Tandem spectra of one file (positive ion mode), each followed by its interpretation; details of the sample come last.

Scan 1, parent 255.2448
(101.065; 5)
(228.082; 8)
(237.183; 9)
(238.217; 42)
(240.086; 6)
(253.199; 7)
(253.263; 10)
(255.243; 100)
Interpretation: Tentative composition C15H31N2O+. tR 5.2 min.

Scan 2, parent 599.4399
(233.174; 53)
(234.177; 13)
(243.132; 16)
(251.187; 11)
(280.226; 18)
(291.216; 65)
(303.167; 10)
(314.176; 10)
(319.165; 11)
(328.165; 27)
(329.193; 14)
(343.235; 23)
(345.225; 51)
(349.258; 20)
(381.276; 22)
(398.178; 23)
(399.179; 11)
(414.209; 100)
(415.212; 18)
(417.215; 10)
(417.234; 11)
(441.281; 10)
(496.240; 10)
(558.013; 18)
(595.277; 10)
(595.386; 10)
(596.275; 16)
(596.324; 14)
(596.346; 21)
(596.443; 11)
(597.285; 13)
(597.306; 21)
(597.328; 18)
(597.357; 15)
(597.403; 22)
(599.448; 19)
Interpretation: Tentative composition C30H63O11+. tR 5.3 min.

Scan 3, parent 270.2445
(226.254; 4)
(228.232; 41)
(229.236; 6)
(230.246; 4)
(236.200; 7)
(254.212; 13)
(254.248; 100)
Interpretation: Composition C16H32NO2+; not identified further. tR 5.4 min.

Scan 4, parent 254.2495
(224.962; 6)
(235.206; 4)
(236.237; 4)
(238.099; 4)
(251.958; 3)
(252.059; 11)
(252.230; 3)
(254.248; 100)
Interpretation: Tentative composition C16H32NO+. tR 5.5 min.

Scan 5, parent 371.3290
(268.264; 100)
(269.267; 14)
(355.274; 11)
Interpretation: Tentative composition C21H43N2O3+. tR 5.7 min.
Annotated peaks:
  268.264 = C17H34NO+

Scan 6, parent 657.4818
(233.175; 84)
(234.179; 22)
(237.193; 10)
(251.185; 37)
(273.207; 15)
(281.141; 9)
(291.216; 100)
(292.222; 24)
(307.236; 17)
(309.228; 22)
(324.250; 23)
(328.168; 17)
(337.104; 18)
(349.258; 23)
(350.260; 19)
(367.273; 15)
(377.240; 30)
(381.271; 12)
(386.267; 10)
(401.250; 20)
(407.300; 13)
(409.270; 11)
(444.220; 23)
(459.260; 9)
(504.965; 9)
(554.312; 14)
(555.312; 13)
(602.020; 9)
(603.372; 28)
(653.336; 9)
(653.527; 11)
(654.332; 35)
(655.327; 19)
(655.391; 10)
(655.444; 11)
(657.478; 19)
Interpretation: Likely PPG (11), CC(O)COC(C)COC(C)COC(C)COC(C)COC(C)COC(C)COC(C)COC(C)COC(C)COC(C)CO (C33H68O12, [M+H]+). tR 5.8 min.

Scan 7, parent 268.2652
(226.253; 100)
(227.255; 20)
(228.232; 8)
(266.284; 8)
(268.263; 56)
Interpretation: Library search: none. Ranked ion formulas (unconfirmed): C17H34NO+ (45% of fragment height). If C17H34NO+: main product ions: 228.232 C14H30NO+, 226.253 C15H32N+. Neutral losses: C2H2O to 226.253. tR 5.9 min.

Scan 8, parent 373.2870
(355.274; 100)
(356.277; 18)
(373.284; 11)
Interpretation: C23H37N2O2+; most likely C23H36N2O2 as [M+H]+. No structure assigned. tR 6.1 min.
Annotated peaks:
  355.274 = C23H35N2O+ (H2O lost)
  373.284 = precursor

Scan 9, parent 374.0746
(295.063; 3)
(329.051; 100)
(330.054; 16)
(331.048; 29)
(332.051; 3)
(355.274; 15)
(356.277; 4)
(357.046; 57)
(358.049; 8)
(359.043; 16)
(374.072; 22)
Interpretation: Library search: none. Ranked ion formulas (unconfirmed): C14H16NO11+ (41% of fragment height); C18H17ClN3O2S+ (48% of fragment height). If C14H16NO11+: fragment formulas: 357.046 C14H13O11+, 329.051 C13H13O10+. Neutral losses: NH3 to 357.046, CH3NO to 329.051. tR 6.2 min.

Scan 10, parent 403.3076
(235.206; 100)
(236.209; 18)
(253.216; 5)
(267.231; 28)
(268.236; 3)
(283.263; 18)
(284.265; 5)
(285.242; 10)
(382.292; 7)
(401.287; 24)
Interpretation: Tentative composition C22H43O6+. Some main peaks are unassigned, so the spectrum may be mixed. tR 6.4 min.

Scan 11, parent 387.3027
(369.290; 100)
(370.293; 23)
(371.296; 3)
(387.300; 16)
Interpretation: C24H39N2O2+; most likely C24H38N2O2 as [M+H]+. No structure assigned. tR 6.5 min.
Annotated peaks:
  369.290 = C24H37N2O+ (H2O lost)
  387.300 = precursor

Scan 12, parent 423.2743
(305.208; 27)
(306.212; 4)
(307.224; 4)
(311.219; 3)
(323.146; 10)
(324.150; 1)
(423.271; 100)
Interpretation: Tentative composition C22H40NaO6+. tR 6.6 min.
Annotated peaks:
  305.208 = C17H30NaO3+
  307.224 = C17H32NaO3+
  311.219 = C16H32NaO4+
  323.146 = C15H24NaO6+
  423.271 = precursor

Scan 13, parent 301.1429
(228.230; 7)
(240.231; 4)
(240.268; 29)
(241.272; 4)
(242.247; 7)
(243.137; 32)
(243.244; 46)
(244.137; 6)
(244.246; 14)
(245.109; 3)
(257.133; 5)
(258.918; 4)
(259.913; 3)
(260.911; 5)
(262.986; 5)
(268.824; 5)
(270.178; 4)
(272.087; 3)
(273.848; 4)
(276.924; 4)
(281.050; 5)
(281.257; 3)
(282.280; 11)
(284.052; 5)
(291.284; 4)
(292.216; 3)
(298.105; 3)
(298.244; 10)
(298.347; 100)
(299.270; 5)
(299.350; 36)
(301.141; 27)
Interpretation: Tentative composition C16H22NaO4+. Some main peaks are unassigned, so the spectrum may be mixed. tR 7.0 min.

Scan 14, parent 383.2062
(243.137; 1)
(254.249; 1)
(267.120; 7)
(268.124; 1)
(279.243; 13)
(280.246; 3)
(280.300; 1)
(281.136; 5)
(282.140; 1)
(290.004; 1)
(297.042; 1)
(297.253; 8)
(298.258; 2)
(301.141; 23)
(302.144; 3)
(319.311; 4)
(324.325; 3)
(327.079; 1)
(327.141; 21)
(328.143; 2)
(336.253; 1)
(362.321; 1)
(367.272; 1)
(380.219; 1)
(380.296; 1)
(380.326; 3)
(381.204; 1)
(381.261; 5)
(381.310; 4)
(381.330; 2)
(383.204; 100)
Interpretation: Tentatively Tributyl citrate, CCCCOC(=O)CC(O)(CC(=O)OCCCC)C(=O)OCCCC (C18H32O7, [M+Na]+). Class: Carboxylic acids and derivatives. tR 7.0 min.
Structure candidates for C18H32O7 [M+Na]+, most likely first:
  Tributyl citrate, CCCCOC(=O)CC(O)(CC(=O)OCCCC)C(=O)OCCCC, p=58%
  C#CCOCCOCCOCCOCCOCCC(=O)OC(C)(C)C, p=6%
  tributan-2-yl 2-hydroxypropane-1,2,3-tricarboxylate, CCC(C)OC(=O)CC(O)(CC(=O)OC(C)CC)C(=O)OC(C)CC, p=6%
  other, p=30%
Annotated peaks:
  243.137 = C16H19O2+
  267.120 = C12H20NaO5+
  281.136 = C13H22NaO5+
  327.141 = C14H24NaO7+ (C4H8 lost)
  383.204 = precursor

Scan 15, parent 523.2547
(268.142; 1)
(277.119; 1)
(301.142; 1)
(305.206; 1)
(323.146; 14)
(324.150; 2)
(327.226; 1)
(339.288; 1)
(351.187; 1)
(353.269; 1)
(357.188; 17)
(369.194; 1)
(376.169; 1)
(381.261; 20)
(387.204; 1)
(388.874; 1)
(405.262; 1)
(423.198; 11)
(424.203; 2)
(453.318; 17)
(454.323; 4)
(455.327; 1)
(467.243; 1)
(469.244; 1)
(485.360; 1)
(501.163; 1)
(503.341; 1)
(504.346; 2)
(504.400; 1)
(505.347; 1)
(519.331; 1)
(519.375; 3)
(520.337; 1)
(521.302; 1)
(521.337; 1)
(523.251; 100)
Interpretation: Tentative composition C25H40NaO10+. tR 7.2 min.

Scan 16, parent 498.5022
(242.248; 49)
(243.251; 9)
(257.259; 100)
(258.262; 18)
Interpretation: Tentative composition C30H64N3O2+. tR 7.4 min.
Annotated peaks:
  242.248 = C15H32NO+
  257.259 = C15H33N2O+

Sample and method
Species: Streptomyces sp. S29
MS platform: Bruker maXis II
Preparation in this study: Sec-butanol extracts of ISP2 cultures, desferrioxamine-rich fractions, LC-MS on a Bruker maXis II.
Sample: medium: ISP2; treatment: monoculture (no partner)
Project: Lupine rhizosphere culture collection - Streptomyces sp. S29 coculture dataset
MassIVE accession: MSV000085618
